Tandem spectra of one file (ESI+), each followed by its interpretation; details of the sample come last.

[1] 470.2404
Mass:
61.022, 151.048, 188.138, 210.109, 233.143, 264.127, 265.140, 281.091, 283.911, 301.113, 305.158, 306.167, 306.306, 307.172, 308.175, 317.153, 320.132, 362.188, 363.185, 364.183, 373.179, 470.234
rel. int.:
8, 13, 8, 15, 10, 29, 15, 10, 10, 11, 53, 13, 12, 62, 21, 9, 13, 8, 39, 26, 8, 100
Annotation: Likely formula C22H33N5O5 ([M+Na]+, ion C22H33N5NaO5+). Likely class: Polypeptides. Another ion of the same compound would help confirm this. Retention 180 s.

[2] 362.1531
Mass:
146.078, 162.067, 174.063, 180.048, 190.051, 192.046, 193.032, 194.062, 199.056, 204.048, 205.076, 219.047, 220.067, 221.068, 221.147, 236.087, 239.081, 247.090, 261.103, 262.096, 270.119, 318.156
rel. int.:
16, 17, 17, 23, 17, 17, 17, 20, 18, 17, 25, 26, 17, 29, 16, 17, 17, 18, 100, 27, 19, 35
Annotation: Tentatively Levofloxacin, CC1COc2c(N3CCN(C)CC3)c(F)cc3c(=O)c(C(=O)O)cn1c23 (C18H20FN3O4, [M+H]+). Retention 189 s.
Ranked candidates for C18H20FN3O4 [M+H]+: Levofloxacin, CC1COc2c(N3CCN(C)CC3)c(F)cc3c(=O)c(C(=O)O)cn1c23 0.58 | COc1c(N2CCNCC2)c(F)cc2c(=O)c(C(=O)O)cn(C3CC3)c12 0.10 | CC1CNCCN1c1c(F)cc2c(=O)c(C(=O)O)cn(C3CC3)c2c1O (in silico) 0.03 | something else 0.29

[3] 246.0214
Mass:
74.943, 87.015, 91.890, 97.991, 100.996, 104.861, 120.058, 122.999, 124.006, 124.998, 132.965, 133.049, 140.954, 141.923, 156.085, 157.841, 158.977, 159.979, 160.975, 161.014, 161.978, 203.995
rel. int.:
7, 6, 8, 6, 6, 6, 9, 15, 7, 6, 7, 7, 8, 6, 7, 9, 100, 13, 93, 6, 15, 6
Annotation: Tentatively Guanfacine, NC(N)=NC(=O)Cc1c(Cl)cccc1Cl (C9H9Cl2N3O, [M+H]+). Some main peaks are unassigned, so the spectrum may be mixed. Retention 200 s.

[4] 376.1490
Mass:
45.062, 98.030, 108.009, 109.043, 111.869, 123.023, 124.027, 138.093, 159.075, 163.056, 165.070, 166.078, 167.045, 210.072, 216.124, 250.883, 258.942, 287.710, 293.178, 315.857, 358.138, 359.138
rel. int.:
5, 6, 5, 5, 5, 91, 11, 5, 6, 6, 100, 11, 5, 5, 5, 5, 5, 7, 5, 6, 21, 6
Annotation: Precursor loses H2O to 358.138. Tentatively Haloperidol, O=C(CCCN1CCC(O)(c2ccc(Cl)cc2)CC1)c1ccc(F)cc1 (C21H23ClFNO2, [M+H]+). Likely class: Organooxygen compounds. Retention 201 s.
Ranked candidates for C21H23ClFNO2 [M+H]+: Haloperidol, O=C(CCCN1CCC(O)(c2ccc(Cl)cc2)CC1)c1ccc(F)cc1 0.58 | something else 0.42

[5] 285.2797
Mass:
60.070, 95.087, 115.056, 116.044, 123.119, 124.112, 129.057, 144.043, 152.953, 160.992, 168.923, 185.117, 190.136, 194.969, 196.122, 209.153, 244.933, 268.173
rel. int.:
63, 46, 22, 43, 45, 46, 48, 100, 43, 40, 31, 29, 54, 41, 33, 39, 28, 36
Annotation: Ion formula probably C18H37O2+. This scan alone may not settle the call. Some main peaks are unassigned, so the spectrum may be mixed. Retention 207 s.

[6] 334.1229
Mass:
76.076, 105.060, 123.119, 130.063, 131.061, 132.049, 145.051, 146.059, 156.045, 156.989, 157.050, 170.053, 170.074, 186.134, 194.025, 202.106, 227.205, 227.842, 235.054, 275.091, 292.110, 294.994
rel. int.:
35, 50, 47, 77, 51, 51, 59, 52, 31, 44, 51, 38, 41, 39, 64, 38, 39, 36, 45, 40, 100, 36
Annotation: Precursor loses C2H2O to 292.110. Ion formula probably C19H21NNaOS+. Another ion of the same compound would help confirm this. Retention 208 s.

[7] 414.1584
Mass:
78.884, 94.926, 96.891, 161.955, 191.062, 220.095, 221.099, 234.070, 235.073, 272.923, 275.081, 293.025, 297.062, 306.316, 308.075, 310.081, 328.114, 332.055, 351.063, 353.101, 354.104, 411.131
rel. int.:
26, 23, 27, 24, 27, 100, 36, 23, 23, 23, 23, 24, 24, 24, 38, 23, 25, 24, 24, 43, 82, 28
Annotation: [M+H]+ of C22H23NO7; a weak lead is Noscapine, COc1ccc2c(c1OC)C(=O)OC2C1c2c(cc3c(c2OC)OCO3)CCN1C or something close to it. Retention 217 s.
Ranked candidates for C22H23NO7 [M+H]+: Noscapine, COc1ccc2c(c1OC)C(=O)OC2C1c2c(cc3c(c2OC)OCO3)CCN1C 0.34 | COc1ccc2c(c1OC)C(C1c3c(cc4c(c3OC)OCO4)CCN1C)OC2=O 0.10 | something else 0.56

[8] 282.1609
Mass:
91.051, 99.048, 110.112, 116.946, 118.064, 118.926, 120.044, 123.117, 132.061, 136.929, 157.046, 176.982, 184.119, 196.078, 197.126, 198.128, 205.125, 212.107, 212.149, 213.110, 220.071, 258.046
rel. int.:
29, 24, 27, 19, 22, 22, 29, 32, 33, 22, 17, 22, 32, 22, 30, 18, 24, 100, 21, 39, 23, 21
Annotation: Tentatively Phentolamine, Cc1ccc(N(CC2=NCCN2)c2cccc(O)c2)cc1 (C17H19N3O, [M+H]+). Some main peaks are unassigned, so the spectrum may be mixed. Retention 219 s.

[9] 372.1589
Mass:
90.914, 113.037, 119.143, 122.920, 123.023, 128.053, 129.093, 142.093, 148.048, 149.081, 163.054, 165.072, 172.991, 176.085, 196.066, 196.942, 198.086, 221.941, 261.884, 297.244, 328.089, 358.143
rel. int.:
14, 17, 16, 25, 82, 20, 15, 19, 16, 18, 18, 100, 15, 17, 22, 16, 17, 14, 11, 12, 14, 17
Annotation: Composition C19H23ClN5O+; not identified further. This scan alone may not settle the call. Some main peaks are unassigned, so the spectrum may be mixed. Retention 224 s.

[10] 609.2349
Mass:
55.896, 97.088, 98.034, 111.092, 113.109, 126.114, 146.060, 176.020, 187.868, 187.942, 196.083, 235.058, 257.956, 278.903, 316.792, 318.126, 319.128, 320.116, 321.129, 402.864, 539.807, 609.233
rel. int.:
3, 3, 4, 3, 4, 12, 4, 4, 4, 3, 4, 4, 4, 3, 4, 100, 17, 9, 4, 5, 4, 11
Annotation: [2M+Na]+ of C19H19NS; a weak lead is pimethixene, CN1CCC(=C2c3ccccc3Sc3ccccc32)CC1 or something close to it. Another ion of the same compound would help confirm this. Retention 230 s.

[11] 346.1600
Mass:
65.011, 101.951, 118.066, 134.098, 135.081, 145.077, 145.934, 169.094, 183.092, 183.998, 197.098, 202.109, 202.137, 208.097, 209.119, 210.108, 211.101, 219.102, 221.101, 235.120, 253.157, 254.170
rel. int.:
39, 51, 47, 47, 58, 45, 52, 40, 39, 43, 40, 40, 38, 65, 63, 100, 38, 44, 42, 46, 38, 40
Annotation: Likely CCS(=O)(=O)Nc1cccc(C(=C2CCCCC2)c2c[nH]cn2)c1 (C18H23N3O2S, [M+H]+). This scan alone may not settle the call. Retention 234 s.
Ranked candidates for C18H23N3O2S [M+H]+: CCS(=O)(=O)Nc1cccc(C(=C2CCCCC2)c2c[nH]cn2)c1 0.74 | something else 0.26

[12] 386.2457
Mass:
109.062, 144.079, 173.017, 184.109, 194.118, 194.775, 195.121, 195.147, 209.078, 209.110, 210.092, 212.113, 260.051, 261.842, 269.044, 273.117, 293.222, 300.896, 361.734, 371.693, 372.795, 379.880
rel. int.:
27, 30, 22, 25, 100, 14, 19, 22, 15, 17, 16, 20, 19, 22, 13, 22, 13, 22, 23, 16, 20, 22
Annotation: Tentatively COc1ccccc1N1CCN(CCN2C(=O)CC3(CCCC3)CC2=O)CC1 (C22H31N3O3, [M+H]+). Likely class: Diazinanes. Retention 235 s.
Ranked candidates for C22H31N3O3 [M+H]+: COc1ccccc1N1CCN(CCN2C(=O)CC3(CCCC3)CC2=O)CC1 0.52 | something else 0.48

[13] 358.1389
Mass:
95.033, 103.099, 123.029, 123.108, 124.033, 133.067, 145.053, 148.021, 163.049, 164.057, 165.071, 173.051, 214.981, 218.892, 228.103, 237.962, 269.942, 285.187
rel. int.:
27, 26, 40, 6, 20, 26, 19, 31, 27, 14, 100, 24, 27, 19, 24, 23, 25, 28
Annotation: [M+H-H2O]+ of C21H23ClFNO2; a weak lead is Haloperidol, O=C(CCCN1CCC(O)(c2ccc(Cl)cc2)CC1)c1ccc(F)cc1 or something close to it. Some main peaks are unassigned, so the spectrum may be mixed. Retention 244 s.

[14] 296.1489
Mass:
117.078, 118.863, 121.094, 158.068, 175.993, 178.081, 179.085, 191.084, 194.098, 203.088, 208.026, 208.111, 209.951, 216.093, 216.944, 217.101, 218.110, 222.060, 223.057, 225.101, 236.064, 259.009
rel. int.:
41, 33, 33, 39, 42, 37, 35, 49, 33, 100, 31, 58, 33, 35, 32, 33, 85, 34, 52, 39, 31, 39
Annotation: Tentatively Dosulepin, CN(C)CCC=C1c2ccccc2CSc2ccccc21 (C19H21NS, [M+H]+). Retention 250 s.

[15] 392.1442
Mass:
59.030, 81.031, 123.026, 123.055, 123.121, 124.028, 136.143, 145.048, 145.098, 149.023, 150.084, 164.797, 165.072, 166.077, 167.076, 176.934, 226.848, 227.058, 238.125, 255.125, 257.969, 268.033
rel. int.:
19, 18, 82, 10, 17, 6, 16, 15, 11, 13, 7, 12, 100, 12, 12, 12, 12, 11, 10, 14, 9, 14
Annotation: Ion formula probably C21H24ClFNO3+. Retention 253 s.
Ranked candidates for C21H23ClFNO3 [M+H]+: O=C(CCC[N+]1([O-])CCC(O)(c2ccc(Cl)cc2)CC1)c1ccc(F)cc1 0.20 | something else 0.80

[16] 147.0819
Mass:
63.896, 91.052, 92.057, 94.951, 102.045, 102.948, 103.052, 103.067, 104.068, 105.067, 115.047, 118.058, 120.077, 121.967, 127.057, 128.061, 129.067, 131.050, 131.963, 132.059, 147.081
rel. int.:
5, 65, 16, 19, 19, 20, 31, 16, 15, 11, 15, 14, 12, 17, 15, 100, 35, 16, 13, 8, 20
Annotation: Likely formula C10H10O ([M+H]+, ion C10H11O+). Some main peaks are unassigned, so the spectrum may be mixed. Retention 259 s.

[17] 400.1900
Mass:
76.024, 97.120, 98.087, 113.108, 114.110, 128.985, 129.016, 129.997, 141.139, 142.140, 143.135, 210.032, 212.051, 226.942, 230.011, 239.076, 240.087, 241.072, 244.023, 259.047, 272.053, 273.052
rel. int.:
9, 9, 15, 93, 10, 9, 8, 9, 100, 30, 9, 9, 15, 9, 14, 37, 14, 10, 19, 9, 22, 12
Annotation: Likely thiethylperazine, CCSc1ccc2c(c1)N(CCCN1CCN(C)CC1)c1ccccc1S2 (C22H29N3S2, [M+H]+). Likely class: Benzothiazines. Retention 265 s.
Ranked candidates for C22H29N3S2 [M+H]+: thiethylperazine, CCSc1ccc2c(c1)N(CCCN1CCN(C)CC1)c1ccccc1S2 0.84 | something else 0.16

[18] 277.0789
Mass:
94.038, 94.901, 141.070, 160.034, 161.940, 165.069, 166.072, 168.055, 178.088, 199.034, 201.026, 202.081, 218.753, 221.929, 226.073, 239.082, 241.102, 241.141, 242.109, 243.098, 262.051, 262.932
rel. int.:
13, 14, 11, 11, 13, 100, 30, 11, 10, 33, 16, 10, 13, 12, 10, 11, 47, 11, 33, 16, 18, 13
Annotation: Precursor loses HCl to 241.102. Ion formula probably C19H14Cl+. Some main peaks are unassigned, so the spectrum may be mixed. Retention 267 s.

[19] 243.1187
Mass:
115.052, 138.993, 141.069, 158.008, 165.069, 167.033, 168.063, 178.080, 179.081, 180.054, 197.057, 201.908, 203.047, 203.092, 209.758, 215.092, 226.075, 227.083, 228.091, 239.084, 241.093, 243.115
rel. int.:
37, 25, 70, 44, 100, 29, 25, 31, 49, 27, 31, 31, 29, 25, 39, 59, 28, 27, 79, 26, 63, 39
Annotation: Precursor loses C6H6 to 165.069. Ion formula probably C19H15+. Some main peaks are unassigned, so the spectrum may be mixed. Retention 271 s.

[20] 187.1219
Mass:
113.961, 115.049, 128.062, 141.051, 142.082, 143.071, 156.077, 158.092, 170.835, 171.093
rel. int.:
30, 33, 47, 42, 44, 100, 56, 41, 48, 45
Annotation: Precursor loses CH5N to 156.077. Ion formula probably C12H15N2+. Some main peaks are unassigned, so the spectrum may be mixed. Retention 274 s.

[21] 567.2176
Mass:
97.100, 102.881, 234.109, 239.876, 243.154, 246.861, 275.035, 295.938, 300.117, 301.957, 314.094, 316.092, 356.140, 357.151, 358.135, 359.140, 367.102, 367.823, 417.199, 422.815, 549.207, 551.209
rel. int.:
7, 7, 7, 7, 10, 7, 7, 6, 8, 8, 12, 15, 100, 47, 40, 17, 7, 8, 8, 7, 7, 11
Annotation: Likely O=C(CCCN1CCC(O)(c2ccc(Cl)cc2)CC1)c1ccc(N2CCC(O)(c3ccc(Cl)cc3)CC2)cc1 (C32H36Cl2N2O3, [M+H]+). Likely class: Piperidines. Retention 285 s.
Ranked candidates for C32H36Cl2N2O3 [M+H]+: O=C(CCCN1CCC(O)(c2ccc(Cl)cc2)CC1)c1ccc(N2CCC(O)(c3ccc(Cl)cc3)CC2)cc1 0.83 | something else 0.17

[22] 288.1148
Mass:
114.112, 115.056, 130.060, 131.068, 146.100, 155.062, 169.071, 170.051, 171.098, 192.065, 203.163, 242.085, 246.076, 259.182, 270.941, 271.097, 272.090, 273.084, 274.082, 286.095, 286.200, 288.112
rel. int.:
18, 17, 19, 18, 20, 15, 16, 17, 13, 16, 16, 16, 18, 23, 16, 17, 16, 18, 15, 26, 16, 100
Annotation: Ion formula probably C18H14N3O+. Some main peaks are unassigned, so the spectrum may be mixed. Retention 312 s.

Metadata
Acquired on: maXis
Extract: methanol
Dose: 10 µM
Run type: standard
Title: NIH Pharmacologically Active Library
